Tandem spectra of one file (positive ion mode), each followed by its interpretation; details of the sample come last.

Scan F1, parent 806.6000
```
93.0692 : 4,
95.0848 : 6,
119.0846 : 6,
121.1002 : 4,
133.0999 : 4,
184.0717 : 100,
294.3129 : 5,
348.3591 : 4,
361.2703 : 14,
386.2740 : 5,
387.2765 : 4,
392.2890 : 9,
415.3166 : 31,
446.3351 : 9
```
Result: Tentative composition C47H85NO7P+. Observed at 53.0 min.
Assigned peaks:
- 93.0692 C7H9+
- 95.0848 C7H11+
- 119.0846 C9H11+
- 133.0999 C10H13+
- 184.0717 C5H15NO4P+
- 294.3129 C20H40N+
- 348.3591 C24H46N+
- 361.2703 C23H37O3+
- 392.2890 C20H43NO4P+
- 415.3166 C27H43O3+
- 446.3351 C24H49NO4P+

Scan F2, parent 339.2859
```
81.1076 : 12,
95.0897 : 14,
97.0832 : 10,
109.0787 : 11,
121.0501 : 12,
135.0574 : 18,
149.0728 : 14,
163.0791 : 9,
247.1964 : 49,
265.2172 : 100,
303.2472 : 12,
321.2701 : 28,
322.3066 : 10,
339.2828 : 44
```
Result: Tentative composition C21H39O3+. A better scan would help confirm this. Much of the strong signal is not assigned to this ion. Observed at 53.4 min.

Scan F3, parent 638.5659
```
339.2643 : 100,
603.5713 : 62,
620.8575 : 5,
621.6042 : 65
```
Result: Tentative composition C39H76NO5+. A better scan would help confirm this. Much of the strong signal is not assigned to this ion. Observed at 53.4 min.

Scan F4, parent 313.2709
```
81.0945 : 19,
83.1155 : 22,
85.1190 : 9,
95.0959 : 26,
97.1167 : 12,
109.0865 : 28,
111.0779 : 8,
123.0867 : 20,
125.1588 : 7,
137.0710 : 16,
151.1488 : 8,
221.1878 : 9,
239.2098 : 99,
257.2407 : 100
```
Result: Tentative composition C19H37O3+. A better scan would help confirm this. Much of the strong signal is not assigned to this ion. Observed at 53.5 min.

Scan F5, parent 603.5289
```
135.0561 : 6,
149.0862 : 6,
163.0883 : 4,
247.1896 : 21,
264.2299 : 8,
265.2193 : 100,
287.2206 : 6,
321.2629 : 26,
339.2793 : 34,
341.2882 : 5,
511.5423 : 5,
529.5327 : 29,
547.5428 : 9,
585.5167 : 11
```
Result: Tentative composition C39H71O4+. Observed at 53.5 min.

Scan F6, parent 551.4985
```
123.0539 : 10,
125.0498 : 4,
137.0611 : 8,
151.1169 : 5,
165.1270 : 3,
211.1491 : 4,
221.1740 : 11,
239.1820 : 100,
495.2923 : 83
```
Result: Ion formula C35H67O4+; adduct and structure open. A better scan would help confirm this. Observed at 53.6 min.

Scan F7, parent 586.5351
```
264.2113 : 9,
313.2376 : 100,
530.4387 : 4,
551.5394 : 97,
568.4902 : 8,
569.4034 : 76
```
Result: Tentative composition C35H72NO5+. A better scan would help confirm this. Much of the strong signal is not assigned to this ion. Observed at 53.6 min.

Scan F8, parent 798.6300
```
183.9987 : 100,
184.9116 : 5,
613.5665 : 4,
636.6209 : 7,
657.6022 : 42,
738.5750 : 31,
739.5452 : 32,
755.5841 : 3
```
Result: Tentative composition C46H89NO7P+. Observed at 53.8 min.
Assigned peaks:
- 183.9987 C3H7NO6P+
- 738.5750 C43H81NO6P+ loss of C3H8O

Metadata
Source: Homo sapiens
MS platform: LTQ Orbitrap Velos
Preparation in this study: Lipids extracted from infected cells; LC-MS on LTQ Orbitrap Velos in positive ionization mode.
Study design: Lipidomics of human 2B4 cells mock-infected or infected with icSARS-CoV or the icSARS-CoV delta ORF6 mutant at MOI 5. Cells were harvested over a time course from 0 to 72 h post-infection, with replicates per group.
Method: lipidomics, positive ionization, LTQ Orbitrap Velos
Time: 48 h post-infection
Dose: MOI 5
Treatment: icSARS-CoV delta ORF6 mutant infection
Material: cells
Strain: 2B4
Data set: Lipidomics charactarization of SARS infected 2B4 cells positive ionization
Tags: proteomics
MassIVE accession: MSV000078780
